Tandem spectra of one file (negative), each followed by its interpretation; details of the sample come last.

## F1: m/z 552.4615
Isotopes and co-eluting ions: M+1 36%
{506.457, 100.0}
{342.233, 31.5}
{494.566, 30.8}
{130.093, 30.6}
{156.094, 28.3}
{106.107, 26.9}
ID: Ion formula probably C33H62NO5-. Confidence 0.65. It comes off at 5.8 min. Collision energy 35.
Peaks:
506.457 C32H60NO3- (loss of CH2O2)

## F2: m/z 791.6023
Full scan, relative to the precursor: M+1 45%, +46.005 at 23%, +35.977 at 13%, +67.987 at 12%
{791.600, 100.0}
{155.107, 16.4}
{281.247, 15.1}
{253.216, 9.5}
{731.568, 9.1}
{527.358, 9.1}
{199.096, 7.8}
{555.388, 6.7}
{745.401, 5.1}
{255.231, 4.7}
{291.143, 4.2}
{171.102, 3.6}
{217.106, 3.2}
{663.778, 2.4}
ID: Ion formula probably C47H83O9-. Confidence 0.89. It comes off at 5.8 min. Collision energy 35.
Peaks:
155.107 C9H15O2-
171.102 C9H15O3-
199.096 C10H15O4-
217.106 C10H17O5-
253.216 C16H29O2-
255.231 C16H31O2-
281.247 C18H33O2-
291.143 C13H23O7-
527.358 C29H51O8-
555.388 C31H55O8-
791.600 C47H83O9- (precursor)

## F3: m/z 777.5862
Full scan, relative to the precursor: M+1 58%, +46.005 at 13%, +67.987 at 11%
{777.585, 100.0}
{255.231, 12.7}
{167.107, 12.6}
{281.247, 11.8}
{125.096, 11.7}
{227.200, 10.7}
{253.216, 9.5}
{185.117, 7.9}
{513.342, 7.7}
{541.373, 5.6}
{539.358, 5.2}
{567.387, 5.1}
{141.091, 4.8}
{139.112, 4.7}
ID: Ion formula probably C46H81O9-. It comes off at 5.8 min. Collision energy 35.
Peaks:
125.096 C8H13O-
139.112 C9H15O-
141.091 C8H13O2-
167.107 C10H15O2-
185.117 C10H17O3-
227.200 C14H27O2-
253.216 C16H29O2-
255.231 C16H31O2-
281.247 C18H33O2-
513.342 C28H49O8-
539.358 C30H51O8-
541.373 C30H53O8-
567.387 C32H55O8-
777.585 C46H81O9- (precursor)

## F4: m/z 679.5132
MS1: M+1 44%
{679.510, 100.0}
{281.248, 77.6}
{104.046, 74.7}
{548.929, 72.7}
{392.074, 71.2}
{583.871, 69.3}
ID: Ion formula probably C40H71O8-. This scan alone may not settle the call. It comes off at 5.8 min. Collision energy 35.

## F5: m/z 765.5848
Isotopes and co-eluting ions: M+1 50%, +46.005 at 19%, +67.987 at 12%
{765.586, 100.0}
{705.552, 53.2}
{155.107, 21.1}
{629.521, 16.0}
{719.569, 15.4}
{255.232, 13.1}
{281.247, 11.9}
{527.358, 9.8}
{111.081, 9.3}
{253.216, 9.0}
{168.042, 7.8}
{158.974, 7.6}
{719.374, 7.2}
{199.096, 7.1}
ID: Ion formula probably C45H81O9-. This scan alone may not settle the call. It comes off at 5.8 min. Collision energy 35.

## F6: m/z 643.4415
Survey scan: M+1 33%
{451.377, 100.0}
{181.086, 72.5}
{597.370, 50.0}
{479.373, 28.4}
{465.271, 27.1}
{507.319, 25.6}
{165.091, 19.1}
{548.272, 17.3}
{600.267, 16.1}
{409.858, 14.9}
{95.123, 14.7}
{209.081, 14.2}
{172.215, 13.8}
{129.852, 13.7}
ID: Ion formula probably C35H63O10-. Confidence 0.61. It comes off at 5.9 min. Collision energy 35.
Peaks:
165.091 C10H13O2-
181.086 C10H13O3-
209.081 C11H13O4-
451.377 C28H51O4-
465.271 C22H41O10-
479.373 C29H51O5-
507.319 C25H47O10-

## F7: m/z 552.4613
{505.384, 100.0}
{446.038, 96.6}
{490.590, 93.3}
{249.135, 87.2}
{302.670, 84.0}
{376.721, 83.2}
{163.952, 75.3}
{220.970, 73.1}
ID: Ion formula probably C33H62NO5-. This scan alone may not settle the call. Some main peaks are unassigned, so the spectrum may be mixed. It comes off at 5.9 min. Collision energy 35.

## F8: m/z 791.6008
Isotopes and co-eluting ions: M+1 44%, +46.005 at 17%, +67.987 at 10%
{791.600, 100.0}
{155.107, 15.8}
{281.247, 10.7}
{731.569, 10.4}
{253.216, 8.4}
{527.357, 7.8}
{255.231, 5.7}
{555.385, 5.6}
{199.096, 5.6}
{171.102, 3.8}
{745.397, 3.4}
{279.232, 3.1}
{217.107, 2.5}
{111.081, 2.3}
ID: Ion formula probably C47H83O9-. Confidence 0.89. It comes off at 5.9 min. Collision energy 35.
Peaks:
111.081 C7H11O-
155.107 C9H15O2-
171.102 C9H15O3-
199.096 C10H15O4-
217.107 C10H17O5-
253.216 C16H29O2-
255.231 C16H31O2-
279.232 C18H31O2-
281.247 C18H33O2-
527.357 C29H51O8-
555.385 C31H55O8-
791.600 C47H83O9- (precursor)

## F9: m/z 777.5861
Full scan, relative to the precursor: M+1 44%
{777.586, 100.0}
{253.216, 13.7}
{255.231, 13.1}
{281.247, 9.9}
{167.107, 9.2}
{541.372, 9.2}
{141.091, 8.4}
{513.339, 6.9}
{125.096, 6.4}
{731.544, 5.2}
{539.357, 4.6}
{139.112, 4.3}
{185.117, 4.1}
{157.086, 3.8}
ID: Ion formula probably C46H81O9-. It comes off at 5.9 min. Collision energy 35.
Peaks:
125.096 C8H13O-
139.112 C9H15O-
141.091 C8H13O2-
157.086 C8H13O3-
167.107 C10H15O2-
185.117 C10H17O3-
253.216 C16H29O2-
255.231 C16H31O2-
281.247 C18H33O2-
513.339 C28H49O8-
539.357 C30H51O8-
541.372 C30H53O8-
731.544 C44H75O8- (loss of C2H6O)
777.586 C46H81O9- (precursor)

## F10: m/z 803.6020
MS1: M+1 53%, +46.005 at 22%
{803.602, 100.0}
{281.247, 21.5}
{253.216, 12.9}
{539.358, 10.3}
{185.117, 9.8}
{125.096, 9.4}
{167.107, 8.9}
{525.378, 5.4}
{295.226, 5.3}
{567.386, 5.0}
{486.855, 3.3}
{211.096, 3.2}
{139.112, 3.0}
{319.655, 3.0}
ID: Ion formula probably C48H83O9-. It comes off at 5.9 min. Collision energy 35.
Peaks:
125.096 C8H13O-
139.112 C9H15O-
167.107 C10H15O2-
185.117 C10H17O3-
211.096 C11H15O4-
253.216 C16H29O2-
281.247 C18H33O2-
295.226 C18H31O3-
525.378 C30H53O7-
539.358 C30H51O8-
567.386 C32H55O8-
803.602 C48H83O9- (precursor)

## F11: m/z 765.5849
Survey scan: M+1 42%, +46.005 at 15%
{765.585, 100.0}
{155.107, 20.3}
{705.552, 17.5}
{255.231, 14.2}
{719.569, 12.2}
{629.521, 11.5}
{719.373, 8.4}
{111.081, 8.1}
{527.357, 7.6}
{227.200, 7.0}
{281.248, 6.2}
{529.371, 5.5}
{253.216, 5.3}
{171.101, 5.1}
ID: Ion formula probably C45H81O9-. This scan alone may not settle the call. Confidence 0.78. It comes off at 5.9 min. Collision energy 35.
Peaks:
111.081 C7H11O-
155.107 C9H15O2-
171.101 C9H15O3-
227.200 C14H27O2-
253.216 C16H29O2-
255.231 C16H31O2-
281.248 C18H33O2-
527.357 C29H51O8-
529.371 C29H53O8-
765.585 C45H81O9- (precursor)

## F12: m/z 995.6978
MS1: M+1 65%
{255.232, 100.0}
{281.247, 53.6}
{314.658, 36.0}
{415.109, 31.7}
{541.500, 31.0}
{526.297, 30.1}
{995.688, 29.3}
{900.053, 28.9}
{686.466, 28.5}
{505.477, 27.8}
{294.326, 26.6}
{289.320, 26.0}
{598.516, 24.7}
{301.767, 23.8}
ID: A weak lead: PI O-47:5, C56H101O12P, [M-H]-. This scan alone may not settle the call. Confidence 0.67. It comes off at 5.9 min. Collision energy 35.
Peaks:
255.232 C16H31O2-
281.247 C18H33O2-
995.688 C56H100O12P- (precursor)

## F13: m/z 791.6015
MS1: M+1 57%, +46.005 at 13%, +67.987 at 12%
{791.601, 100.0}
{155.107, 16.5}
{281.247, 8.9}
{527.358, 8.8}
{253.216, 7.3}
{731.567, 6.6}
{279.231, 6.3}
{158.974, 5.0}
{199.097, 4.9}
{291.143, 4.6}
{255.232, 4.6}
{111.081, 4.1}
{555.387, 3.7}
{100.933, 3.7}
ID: Ion formula probably C47H83O9-. Confidence 0.89. It comes off at 5.9 min. Collision energy 35.
Peaks:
111.081 C7H11O-
155.107 C9H15O2-
199.097 C10H15O4-
253.216 C16H29O2-
255.232 C16H31O2-
279.231 C18H31O2-
281.247 C18H33O2-
291.143 C13H23O7-
527.358 C29H51O8-
555.387 C31H55O8-
791.601 C47H83O9- (precursor)

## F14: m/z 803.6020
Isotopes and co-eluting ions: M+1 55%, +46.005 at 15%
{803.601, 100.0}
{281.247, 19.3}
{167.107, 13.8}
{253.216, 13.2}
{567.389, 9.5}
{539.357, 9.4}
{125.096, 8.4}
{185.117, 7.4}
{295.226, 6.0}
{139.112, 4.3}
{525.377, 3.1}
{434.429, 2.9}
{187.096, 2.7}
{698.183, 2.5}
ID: Ion formula probably C48H83O9-. It comes off at 6.0 min. Collision energy 35.
Peaks:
125.096 C8H13O-
139.112 C9H15O-
167.107 C10H15O2-
185.117 C10H17O3-
187.096 C9H15O4-
253.216 C16H29O2-
281.247 C18H33O2-
295.226 C18H31O3-
525.377 C30H53O7-
539.357 C30H51O8-
567.389 C32H55O8-
803.601 C48H83O9- (precursor)

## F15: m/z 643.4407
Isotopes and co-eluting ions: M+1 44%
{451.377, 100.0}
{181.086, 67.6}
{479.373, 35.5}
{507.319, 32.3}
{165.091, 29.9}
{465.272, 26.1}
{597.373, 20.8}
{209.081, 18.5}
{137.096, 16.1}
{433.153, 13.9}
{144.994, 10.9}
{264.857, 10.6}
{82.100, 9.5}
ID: Ion formula probably C35H63O10-. Confidence 0.61. It comes off at 6.0 min. Collision energy 35.
Peaks:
137.096 C9H13O-
165.091 C10H13O2-
181.086 C10H13O3-
209.081 C11H13O4-
451.377 C28H51O4-
465.272 C22H41O10-
479.373 C29H51O5-
507.319 C25H47O10-

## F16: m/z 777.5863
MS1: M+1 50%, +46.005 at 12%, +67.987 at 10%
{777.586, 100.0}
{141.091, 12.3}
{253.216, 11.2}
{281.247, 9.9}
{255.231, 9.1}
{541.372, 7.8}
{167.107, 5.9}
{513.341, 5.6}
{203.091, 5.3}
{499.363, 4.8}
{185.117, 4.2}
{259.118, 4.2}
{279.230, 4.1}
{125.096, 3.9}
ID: Ion formula probably C46H81O9-. It comes off at 6.0 min. Collision energy 35.
Peaks:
125.096 C8H13O-
141.091 C8H13O2-
167.107 C10H15O2-
185.117 C10H17O3-
203.091 C9H15O5-
253.216 C16H29O2-
255.231 C16H31O2-
259.118 C12H19O6-
279.230 C18H31O2-
281.247 C18H33O2-
499.363 C28H51O7-
513.341 C28H49O8-
541.372 C30H53O8-
777.586 C46H81O9- (precursor)

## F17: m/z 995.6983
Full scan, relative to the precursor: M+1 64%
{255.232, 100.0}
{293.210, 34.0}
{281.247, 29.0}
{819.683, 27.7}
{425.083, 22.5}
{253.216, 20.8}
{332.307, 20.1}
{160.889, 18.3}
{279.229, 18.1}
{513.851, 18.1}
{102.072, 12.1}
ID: A weak lead: PI O-47:5, C56H101O12P, [M-H]-. This scan alone may not settle the call. Confidence 0.67. It comes off at 6.0 min. Collision energy 35.
Peaks:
253.216 C16H29O2-
255.232 C16H31O2-
279.229 C18H31O2-
281.247 C18H33O2-
293.210 C18H29O3-

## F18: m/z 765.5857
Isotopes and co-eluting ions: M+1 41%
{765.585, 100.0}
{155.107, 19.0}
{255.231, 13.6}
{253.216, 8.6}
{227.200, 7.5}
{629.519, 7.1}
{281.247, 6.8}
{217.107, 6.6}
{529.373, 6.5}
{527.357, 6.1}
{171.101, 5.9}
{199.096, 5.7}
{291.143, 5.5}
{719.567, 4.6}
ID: Ion formula probably C45H81O9-. Confidence 0.72. It comes off at 6.0 min. Collision energy 35.
Peaks:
155.107 C9H15O2-
171.101 C9H15O3-
199.096 C10H15O4-
217.107 C10H17O5-
227.200 C14H27O2-
253.216 C16H29O2-
255.231 C16H31O2-
281.247 C18H33O2-
291.143 C13H23O7-
527.357 C29H51O8-
529.373 C29H53O8-
629.519 C40H69O5-
765.585 C45H81O9- (precursor)

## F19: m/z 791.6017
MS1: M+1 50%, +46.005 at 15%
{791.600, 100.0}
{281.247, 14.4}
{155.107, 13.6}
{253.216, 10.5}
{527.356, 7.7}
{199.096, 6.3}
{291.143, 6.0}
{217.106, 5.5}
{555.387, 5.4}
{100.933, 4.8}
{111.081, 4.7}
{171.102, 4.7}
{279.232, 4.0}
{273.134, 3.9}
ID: Ion formula probably C47H83O9-. Confidence 0.89. It comes off at 6.0 min. Collision energy 35.
Peaks:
111.081 C7H11O-
155.107 C9H15O2-
171.102 C9H15O3-
199.096 C10H15O4-
217.106 C10H17O5-
253.216 C16H29O2-
273.134 C13H21O6-
279.232 C18H31O2-
281.247 C18H33O2-
291.143 C13H23O7-
527.356 C29H51O8-
555.387 C31H55O8-
791.600 C47H83O9- (precursor)

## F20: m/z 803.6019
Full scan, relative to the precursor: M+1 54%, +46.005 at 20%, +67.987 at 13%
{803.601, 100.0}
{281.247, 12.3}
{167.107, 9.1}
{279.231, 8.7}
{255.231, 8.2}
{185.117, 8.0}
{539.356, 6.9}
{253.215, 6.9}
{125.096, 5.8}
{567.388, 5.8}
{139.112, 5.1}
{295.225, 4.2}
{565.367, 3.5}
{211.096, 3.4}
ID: Ion formula probably C48H83O9-. It comes off at 6.0 min. Collision energy 35.
Peaks:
125.096 C8H13O-
139.112 C9H15O-
167.107 C10H15O2-
185.117 C10H17O3-
211.096 C11H15O4-
253.215 C16H29O2-
255.231 C16H31O2-
279.231 C18H31O2-
281.247 C18H33O2-
295.225 C18H31O3-
539.356 C30H51O8-
567.388 C32H55O8-
803.601 C48H83O9- (precursor)

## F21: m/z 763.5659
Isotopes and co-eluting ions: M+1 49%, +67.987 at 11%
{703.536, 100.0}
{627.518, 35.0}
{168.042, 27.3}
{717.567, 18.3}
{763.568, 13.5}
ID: A weak lead: SM 34:1;O3, C39H79N2O7P, [M+HCOO]-. This scan alone may not settle the call. Confidence 0.70. It comes off at 6.0 min. Collision energy 35.
Peaks:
168.042 C4H11NO4P-
703.536 C38H76N2O7P- (loss of C2H4O2)

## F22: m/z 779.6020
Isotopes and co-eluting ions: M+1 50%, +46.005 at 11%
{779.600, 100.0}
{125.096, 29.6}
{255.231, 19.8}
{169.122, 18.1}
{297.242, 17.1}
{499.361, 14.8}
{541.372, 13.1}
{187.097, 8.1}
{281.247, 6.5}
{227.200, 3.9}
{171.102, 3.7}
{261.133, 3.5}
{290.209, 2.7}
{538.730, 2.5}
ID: Ion formula probably C46H83O9-. It comes off at 6.0 min. Collision energy 35.
Peaks:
125.096 C8H13O-
169.122 C10H17O2-
171.102 C9H15O3-
187.097 C9H15O4-
227.200 C14H27O2-
255.231 C16H31O2-
261.133 C12H21O6-
281.247 C18H33O2-
297.242 C18H33O3-
499.361 C28H51O7-
541.372 C30H53O8-
779.600 C46H83O9- (precursor)

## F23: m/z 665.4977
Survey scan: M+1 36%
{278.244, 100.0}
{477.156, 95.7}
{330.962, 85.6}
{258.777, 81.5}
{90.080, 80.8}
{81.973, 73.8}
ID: Ion formula probably C39H69O8-. Another ion of the same compound would help confirm this. Some main peaks are unassigned, so the spectrum may be mixed. It comes off at 6.0 min. Collision energy 35.

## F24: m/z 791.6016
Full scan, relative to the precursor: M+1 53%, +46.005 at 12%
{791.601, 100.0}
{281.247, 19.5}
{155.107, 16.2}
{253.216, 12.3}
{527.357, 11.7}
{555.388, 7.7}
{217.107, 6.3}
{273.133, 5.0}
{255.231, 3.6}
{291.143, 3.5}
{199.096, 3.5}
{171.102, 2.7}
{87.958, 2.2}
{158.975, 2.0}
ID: Ion formula probably C47H83O9-. Confidence 0.89. It comes off at 6.1 min. Collision energy 35.
Peaks:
155.107 C9H15O2-
171.102 C9H15O3-
199.096 C10H15O4-
217.107 C10H17O5-
253.216 C16H29O2-
255.231 C16H31O2-
273.133 C13H21O6-
281.247 C18H33O2-
291.143 C13H23O7-
527.357 C29H51O8-
555.388 C31H55O8-
791.601 C47H83O9- (precursor)

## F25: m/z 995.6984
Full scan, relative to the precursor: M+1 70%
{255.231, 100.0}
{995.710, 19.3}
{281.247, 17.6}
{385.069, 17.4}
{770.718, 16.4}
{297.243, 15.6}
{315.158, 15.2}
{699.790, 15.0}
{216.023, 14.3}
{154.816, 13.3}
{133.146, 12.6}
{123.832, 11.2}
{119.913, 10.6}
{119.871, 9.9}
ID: A weak lead: PI O-47:5, C56H101O12P, [M-H]-. This scan alone may not settle the call. Confidence 0.67. It comes off at 6.1 min. Collision energy 35.
Peaks:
255.231 C16H31O2-
281.247 C18H33O2-
297.243 C18H33O3-

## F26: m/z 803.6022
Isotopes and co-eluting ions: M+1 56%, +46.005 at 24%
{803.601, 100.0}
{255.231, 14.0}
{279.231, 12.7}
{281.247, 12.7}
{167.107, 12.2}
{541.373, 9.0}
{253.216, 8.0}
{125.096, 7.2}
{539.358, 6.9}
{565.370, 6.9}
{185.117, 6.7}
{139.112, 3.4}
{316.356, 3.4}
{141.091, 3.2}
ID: Ion formula probably C48H83O9-. It comes off at 6.1 min. Collision energy 35.
Peaks:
125.096 C8H13O-
139.112 C9H15O-
141.091 C8H13O2-
167.107 C10H15O2-
185.117 C10H17O3-
253.216 C16H29O2-
255.231 C16H31O2-
279.231 C18H31O2-
281.247 C18H33O2-
539.358 C30H51O8-
541.373 C30H53O8-
565.370 C32H53O8-
803.601 C48H83O9- (precursor)

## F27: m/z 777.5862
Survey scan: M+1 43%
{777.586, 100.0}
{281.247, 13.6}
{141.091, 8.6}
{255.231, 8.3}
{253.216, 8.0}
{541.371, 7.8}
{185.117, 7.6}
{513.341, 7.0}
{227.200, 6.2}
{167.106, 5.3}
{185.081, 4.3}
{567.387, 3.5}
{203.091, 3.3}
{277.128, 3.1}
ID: Ion formula probably C46H81O9-. It comes off at 6.1 min. Collision energy 35.
Peaks:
141.091 C8H13O2-
167.106 C10H15O2-
185.081 C9H13O4-
185.117 C10H17O3-
203.091 C9H15O5-
227.200 C14H27O2-
253.216 C16H29O2-
255.231 C16H31O2-
277.128 C12H21O7-
281.247 C18H33O2-
513.341 C28H49O8-
541.371 C30H53O8-
567.387 C32H55O8-
777.586 C46H81O9- (precursor)

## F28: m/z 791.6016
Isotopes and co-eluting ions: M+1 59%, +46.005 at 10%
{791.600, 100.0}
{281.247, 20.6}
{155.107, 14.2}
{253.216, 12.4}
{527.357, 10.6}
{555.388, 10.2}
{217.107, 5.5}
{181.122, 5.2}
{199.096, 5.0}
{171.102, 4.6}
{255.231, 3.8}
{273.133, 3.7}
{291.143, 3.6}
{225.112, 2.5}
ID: Ion formula probably C47H83O9-. Confidence 0.89. It comes off at 6.1 min. Collision energy 35.
Peaks:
155.107 C9H15O2-
171.102 C9H15O3-
181.122 C11H17O2-
199.096 C10H15O4-
217.107 C10H17O5-
225.112 C12H17O4-
253.216 C16H29O2-
255.231 C16H31O2-
273.133 C13H21O6-
281.247 C18H33O2-
291.143 C13H23O7-
527.357 C29H51O8-
555.388 C31H55O8-
791.600 C47H83O9- (precursor)

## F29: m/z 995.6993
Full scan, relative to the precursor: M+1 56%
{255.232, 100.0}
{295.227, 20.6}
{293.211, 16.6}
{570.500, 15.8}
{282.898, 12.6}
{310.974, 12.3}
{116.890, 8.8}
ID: A weak lead: PI O-47:5, C56H101O12P, [M-H]-. This scan alone may not settle the call. Confidence 0.67. It comes off at 6.1 min. Collision energy 35.
Peaks:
255.232 C16H31O2-
293.211 C18H29O3-
295.227 C18H31O3-

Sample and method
Organism or sample type: Homo sapiens
MS platform: Obitrap ID-X Tribrid
Sample metadata: time: 2-10 days (fresh, pre-placement); decomposition stage: Fresh; material: tibial bone; clinical group: deceased body donor; method: HILIC, negative ESI, metabolomics
Dataset: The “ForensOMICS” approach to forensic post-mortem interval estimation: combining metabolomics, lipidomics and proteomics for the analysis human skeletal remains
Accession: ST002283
